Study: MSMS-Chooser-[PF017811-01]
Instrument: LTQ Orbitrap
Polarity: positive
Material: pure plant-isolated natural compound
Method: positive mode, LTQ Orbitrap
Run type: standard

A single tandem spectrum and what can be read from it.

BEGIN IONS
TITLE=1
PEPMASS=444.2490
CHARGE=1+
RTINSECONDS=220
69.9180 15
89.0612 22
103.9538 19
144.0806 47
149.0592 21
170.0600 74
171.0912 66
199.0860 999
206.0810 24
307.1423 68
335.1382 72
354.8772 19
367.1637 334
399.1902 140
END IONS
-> Tentatively COC(=O)C(CC(C)C)NC(=O)C1Cc2c([nH]c3ccccc23)CN1C(=O)OC(C)(C)C or a related isomer (C24H33N3O5, [M+H]+).
Candidates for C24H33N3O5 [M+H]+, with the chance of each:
  0.61 COC(=O)C(CC(C)C)NC(=O)C1Cc2c([nH]c3ccccc23)CN1C(=O)OC(C)(C)C
  0.39 other
Annotated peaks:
  399.1902 C22H27N2O5+ loss of C2H7N
  367.1637 C21H23N2O4+ loss of C3H11NO
  199.0860 C12H11N2O+
  171.0912 C11H11N2+
  170.0600 C11H8NO+
  144.0806 C10H10N+
